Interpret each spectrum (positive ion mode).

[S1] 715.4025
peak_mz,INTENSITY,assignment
60.0451,147,
67.0549,175,C5H7+
69.0343,52,C4H5O+
79.0547,85,C6H7+
81.0705,173,C6H9+
85.0288,62,C4H5O2+
91.0547,123,C7H7+
93.0704,88,C7H9+
95.0861,152,C7H11+
97.0285,61,C5H5O2+
105.0705,61,C8H9+
119.0857,47,C9H11+
121.1013,39,C9H13+
133.1011,59,C10H13+
147.0439,132,C9H7O2+
313.9717,54,
381.7902,42,
433.2677,45,
437.1764,57,
463.8801,52,
493.0279,62,
551.4793,53,
627.1626,57,
715.4011,1000,C38H60NaO11+ precursor
ID: Tentative composition C38H60NaO11+. Confidence 0.61. Collision energy 27.5.
Ranked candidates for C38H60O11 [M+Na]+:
CC(=O)OC1CC23COCC(C)(C1OC1OC(CO)C(O)C(O)C1O)C2CCC1C3=CCC2(C)C(C(=O)O)C(C)(C(C)C(C)C)CCC12C 0.07
CC(=O)OC1CC2(C)C3=C(CCC2C(C)(C)C1OC1OC(CO)C(O)C(O)C1O)C1(C)CC(=O)C(C)(C(C)C(C)C)C(C(=O)O)C1(C)CC3 0.05
other 0.88

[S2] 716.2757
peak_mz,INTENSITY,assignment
55.0185,19,
70.0657,13,
85.0291,48,C4H5O2+
97.0289,12,
103.0546,289,C8H7+
125.0598,10,
131.0492,1000,C9H7O+
137.0598,41,C8H9O2+
145.0645,11,
153.0541,36,
163.0752,496,C10H11O2+
191.0703,17,
203.0700,42,C12H11O3+
205.0857,14,
233.0807,11,
ID: [M+NH4]+ of C32H42O17; a weak lead is COc1cc(C2OCC3(O)C(c4ccc(OC5OC(CO)C(O)C(O)C5O)c(OC)c4)OCC23)ccc1OC1OC(CO)C(O)C(O)C1O or something close to it. Class: Lignan glycosides. Confidence 0.52. Collision energy 27.5.
Ranked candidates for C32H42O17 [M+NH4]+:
COc1cc(C2OCC3(O)C(c4ccc(OC5OC(CO)C(O)C(O)C5O)c(OC)c4)OCC23)ccc1OC1OC(CO)C(O)C(O)C1O 0.41
other 0.59

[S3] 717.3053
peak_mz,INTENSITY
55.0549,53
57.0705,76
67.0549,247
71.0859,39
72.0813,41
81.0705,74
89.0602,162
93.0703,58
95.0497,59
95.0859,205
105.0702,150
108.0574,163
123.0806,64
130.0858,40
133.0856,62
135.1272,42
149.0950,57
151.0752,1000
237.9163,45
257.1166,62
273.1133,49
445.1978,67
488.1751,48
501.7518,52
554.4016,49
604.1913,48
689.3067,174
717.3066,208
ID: By mass alone: 133.0856 C6H13O3+, 123.0806 C8H11O+, 105.0702 C8H9+, 95.0859 C7H11+, 95.0497 C6H7O+, 93.0703 C7H9+, 89.0602 C4H9O2+, 57.0705 C4H9+. Often a marker: 89.0602 (polyethylene glycol unit); isomers are possible. Collision energy 27.5.

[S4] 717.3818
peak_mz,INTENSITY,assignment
55.0549,24,C4H7+
57.0343,22,C3H5O+
61.0291,68,C2H5O2+
67.0549,83,C5H7+
69.0341,59,C4H5O+
73.0289,38,C3H5O2+
79.0548,44,C6H7+
81.0704,82,C6H9+
85.0289,74,C4H5O2+
91.0395,43,C3H7O3+
91.0551,41,C7H7+
93.0705,65,C7H9+
95.0860,48,C7H11+
97.0288,63,C5H5O2+
99.0445,24,C5H7O2+
101.0239,32,C4H5O3+
107.0492,30,C7H7O+
107.0860,69,C8H11+
117.0702,22,C9H9+
135.0807,53,C9H11O+
163.0754,28,C10H11O2+
199.0966,45,C10H15O4+
221.0783,90,C10H14NaO4+
243.0840,46,C9H16NaO6+
277.1052,25,C13H18NaO5+
439.1577,101,C19H28NaO10+
519.2938,59,C27H44NaO8+ (C10H14O4 lost)
717.3811,1000,C37H58NaO12+ precursor
ID: Likely formula C37H58O12 ([M+Na]+, ion C37H58NaO12+). Confidence 0.75. Collision energy 27.5.

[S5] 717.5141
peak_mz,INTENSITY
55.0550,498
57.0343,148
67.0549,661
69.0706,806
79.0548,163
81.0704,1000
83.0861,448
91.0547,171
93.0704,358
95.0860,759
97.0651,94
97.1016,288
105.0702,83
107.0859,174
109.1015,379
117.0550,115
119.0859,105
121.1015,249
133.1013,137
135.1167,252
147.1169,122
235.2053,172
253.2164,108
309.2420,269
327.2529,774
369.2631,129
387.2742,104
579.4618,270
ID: By mass alone: 147.1169 C11H15+, 135.1167 C10H15+, 133.1013 C10H13+, 121.1015 C9H13+, 119.0859 C9H11+, 117.0550 C5H9O3+, 109.1015 C8H13+, 107.0859 C8H11+, 105.0702 C8H9+, 97.1016 C7H13+, 97.0651 C6H9O+, 95.0860 C7H11+, 93.0704 C7H9+, 91.0547 C7H7+, 83.0861 C6H11+, 81.0704 C6H9+, 79.0548 C6H7+. Often a marker: 91.0547 (benzyl or tropylium); isomers are possible. Collision energy 27.5.

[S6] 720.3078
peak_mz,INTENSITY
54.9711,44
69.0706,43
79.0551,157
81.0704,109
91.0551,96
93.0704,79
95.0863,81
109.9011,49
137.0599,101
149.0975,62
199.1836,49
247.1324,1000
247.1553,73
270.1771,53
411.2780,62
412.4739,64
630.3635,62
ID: By mass alone: 137.0599 C8H9O2+, 93.0704 C7H9+, 81.0704 C6H9+. Collision energy 27.5.

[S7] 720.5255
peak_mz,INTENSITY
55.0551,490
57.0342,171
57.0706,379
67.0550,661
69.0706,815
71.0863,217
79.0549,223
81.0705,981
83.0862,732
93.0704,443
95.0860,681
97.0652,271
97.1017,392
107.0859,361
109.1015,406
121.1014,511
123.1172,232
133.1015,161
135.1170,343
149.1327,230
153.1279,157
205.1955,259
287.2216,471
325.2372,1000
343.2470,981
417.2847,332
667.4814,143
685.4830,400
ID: By mass alone: 153.1279 C10H17O+, 149.1327 C11H17+, 135.1170 C10H15+, 133.1015 C10H13+, 123.1172 C9H15+, 121.1014 C9H13+, 109.1015 C8H13+, 107.0859 C8H11+, 97.1017 C7H13+, 97.0652 C6H9O+, 95.0860 C7H11+, 93.0704 C7H9+, 83.0862 C6H11+, 79.0549 C6H7+. Collision energy 27.5.

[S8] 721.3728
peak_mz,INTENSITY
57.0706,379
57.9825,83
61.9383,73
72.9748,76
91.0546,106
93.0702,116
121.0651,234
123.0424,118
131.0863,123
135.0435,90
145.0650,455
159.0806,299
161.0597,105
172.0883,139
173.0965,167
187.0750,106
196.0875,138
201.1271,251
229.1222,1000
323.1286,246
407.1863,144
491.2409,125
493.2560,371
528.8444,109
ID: By mass alone: 121.0651 C8H9O+, 93.0702 C7H9+, 91.0546 C7H7+. Collision energy 27.5.

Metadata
Species named by the depositors: Ginkgo biloba
MS platform: Q Exactive
Project: Reference metabolome of Ginkgo biloba, several tissues, redundant spectra removed
